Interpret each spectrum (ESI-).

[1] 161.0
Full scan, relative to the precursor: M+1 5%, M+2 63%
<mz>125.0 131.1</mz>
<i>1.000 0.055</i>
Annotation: Best ion formula, uncertain: C6H3Cl2O-. This scan alone may not settle the call. Elutes at 47.5 min. Energy setting: 35.

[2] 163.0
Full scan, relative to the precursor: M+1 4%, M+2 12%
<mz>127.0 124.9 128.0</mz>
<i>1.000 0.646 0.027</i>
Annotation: Likely inorganic or metal-containing ion. This scan alone may not settle the call. Confidence 0.78. Elutes at 47.5 min. Energy setting: 35.

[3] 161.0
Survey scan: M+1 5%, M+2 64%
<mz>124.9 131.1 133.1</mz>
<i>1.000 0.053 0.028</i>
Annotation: Best ion formula, uncertain: C6H3Cl2O-. This scan alone may not settle the call. Elutes at 47.6 min. Energy setting: 35.

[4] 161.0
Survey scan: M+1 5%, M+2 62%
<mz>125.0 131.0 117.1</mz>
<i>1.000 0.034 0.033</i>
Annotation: Likely inorganic or metal-containing ion. Confidence 0.65. Elutes at 47.6 min. Energy setting: 35.

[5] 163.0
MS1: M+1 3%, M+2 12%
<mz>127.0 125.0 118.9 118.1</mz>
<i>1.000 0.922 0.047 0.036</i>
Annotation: Likely inorganic or metal-containing ion. Confidence 0.65. Elutes at 47.6 min. Energy setting: 35.

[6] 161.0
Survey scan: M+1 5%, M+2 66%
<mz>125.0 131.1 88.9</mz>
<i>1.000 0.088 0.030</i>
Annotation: Best ion formula, uncertain: C6H3Cl2O-. May be an in-source fragment. Elutes at 47.6 min. Energy setting: 35.

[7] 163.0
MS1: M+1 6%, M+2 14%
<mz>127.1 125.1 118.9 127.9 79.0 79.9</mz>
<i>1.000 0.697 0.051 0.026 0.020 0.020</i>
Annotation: Likely inorganic or metal-containing ion. This scan alone may not settle the call. Confidence 0.78. Elutes at 47.6 min. Energy setting: 35.

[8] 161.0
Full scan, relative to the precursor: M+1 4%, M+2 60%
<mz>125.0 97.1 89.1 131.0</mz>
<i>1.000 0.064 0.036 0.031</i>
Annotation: Best ion formula, uncertain: C6H3Cl2O-. May be an in-source fragment. Elutes at 47.6 min. Energy setting: 35.

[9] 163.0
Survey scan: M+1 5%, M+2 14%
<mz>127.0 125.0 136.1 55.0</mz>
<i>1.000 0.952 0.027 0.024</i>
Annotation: Likely inorganic or metal-containing ion. This scan alone may not settle the call. Confidence 0.78. Elutes at 47.7 min. Energy setting: 35.

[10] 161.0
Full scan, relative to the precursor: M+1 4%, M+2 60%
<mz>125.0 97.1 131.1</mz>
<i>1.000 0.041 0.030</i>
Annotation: Best ion formula, uncertain: C6H3Cl2O-. May be an in-source fragment. Elutes at 47.7 min. Energy setting: 35.

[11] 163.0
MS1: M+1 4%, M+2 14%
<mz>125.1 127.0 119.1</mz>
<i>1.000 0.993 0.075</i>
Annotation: Likely inorganic or metal-containing ion. This scan alone may not settle the call. Confidence 0.78. Elutes at 47.7 min. Energy setting: 35.

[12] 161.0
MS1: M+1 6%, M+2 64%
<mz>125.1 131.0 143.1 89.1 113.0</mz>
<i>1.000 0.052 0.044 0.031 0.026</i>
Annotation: Best ion formula, uncertain: C6H3Cl2O-. May be an in-source fragment. Elutes at 47.7 min. Energy setting: 35.

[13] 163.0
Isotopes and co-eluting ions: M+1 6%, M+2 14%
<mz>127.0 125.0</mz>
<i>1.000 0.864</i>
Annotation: Likely inorganic or metal-containing ion. This scan alone may not settle the call. Confidence 0.78. Elutes at 47.8 min. Energy setting: 35.

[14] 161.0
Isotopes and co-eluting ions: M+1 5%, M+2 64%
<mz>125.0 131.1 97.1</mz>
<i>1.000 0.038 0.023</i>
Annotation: Best ion formula, uncertain: C6H3Cl2O-. May be an in-source fragment. Elutes at 47.8 min. Energy setting: 35.

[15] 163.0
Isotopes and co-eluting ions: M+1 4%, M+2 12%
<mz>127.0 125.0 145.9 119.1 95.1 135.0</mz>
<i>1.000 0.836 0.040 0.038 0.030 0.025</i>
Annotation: Likely inorganic or metal-containing ion. Confidence 0.80. Elutes at 47.8 min. Energy setting: 35.

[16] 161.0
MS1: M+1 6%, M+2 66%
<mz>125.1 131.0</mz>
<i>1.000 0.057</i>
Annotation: Best ion formula, uncertain: C6H3Cl2O-. May be an in-source fragment. Elutes at 47.8 min. Energy setting: 35.

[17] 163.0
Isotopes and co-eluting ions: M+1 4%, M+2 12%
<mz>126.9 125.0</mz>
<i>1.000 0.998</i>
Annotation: Likely inorganic or metal-containing ion. This scan alone may not settle the call. Confidence 0.78. Elutes at 47.8 min. Energy setting: 35.

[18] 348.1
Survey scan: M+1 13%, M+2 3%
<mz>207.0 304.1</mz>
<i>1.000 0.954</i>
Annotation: [M-H]- of C16H19N3O4S; a weak lead is Ampicillin, CC1(C)SC2C(NC(=O)C(N)c3ccccc3)C(=O)N2C1C(=O)O or something close to it. This scan alone may not settle the call. Confidence 0.56. Elutes at 47.8 min. Energy setting: 35.
Structure candidates for C16H19N3O4S [M-H]-, most likely first: 56% Ampicillin, CC1(C)SC2C(NC(=O)C(N)c3ccccc3)C(=O)N2C1C(=O)O; 3% CC1(C)SC2CN(NC(=O)Cc3ccccc3)C(=O)N2C1C(=O)O; 3% CC1(C(=O)O)CSC2C(NC(=O)C(N)c3ccccc3)C(=O)N2C1; 38% none of these

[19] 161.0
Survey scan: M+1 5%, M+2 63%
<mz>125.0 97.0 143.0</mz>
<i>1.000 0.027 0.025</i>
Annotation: Likely inorganic or metal-containing ion. Confidence 0.65. Elutes at 47.8 min. Energy setting: 35.

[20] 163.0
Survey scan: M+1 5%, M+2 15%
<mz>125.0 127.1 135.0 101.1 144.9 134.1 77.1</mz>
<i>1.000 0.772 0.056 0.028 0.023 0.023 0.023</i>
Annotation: Likely inorganic or metal-containing ion. This scan alone may not settle the call. Confidence 0.78. Elutes at 47.8 min. Energy setting: 35.

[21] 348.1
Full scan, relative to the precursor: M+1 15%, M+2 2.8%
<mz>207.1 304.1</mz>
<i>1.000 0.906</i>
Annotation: [M-H]- of C16H19N3O4S; a weak lead is Ampicillin, CC1(C)SC2C(NC(=O)C(N)c3ccccc3)C(=O)N2C1C(=O)O or something close to it. This scan alone may not settle the call. Confidence 0.68. Elutes at 47.9 min. Energy setting: 35.
Structure candidates for C16H19N3O4S [M-H]-, most likely first: 68% Ampicillin, CC1(C)SC2C(NC(=O)C(N)c3ccccc3)C(=O)N2C1C(=O)O; 3% Penicillin T, CC1(C)SC2C(NC(=O)Cc3ccc(N)cc3)C(=O)N2C1C(=O)O; 29% none of these

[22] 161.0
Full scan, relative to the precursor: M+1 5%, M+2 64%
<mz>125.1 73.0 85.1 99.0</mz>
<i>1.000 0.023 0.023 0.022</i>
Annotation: Best ion formula, uncertain: C6H3Cl2O-. May be an in-source fragment. Elutes at 47.9 min. Energy setting: 35.

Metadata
Listed for the study as a whole: Jatropha curcas, blank sample
Instrument: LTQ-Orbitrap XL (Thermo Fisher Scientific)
Run details: dev stage: stage 4; isolate: KDRI2022_SE15_JC0004; tissue: fruit; organism: Jatropha curcas
Data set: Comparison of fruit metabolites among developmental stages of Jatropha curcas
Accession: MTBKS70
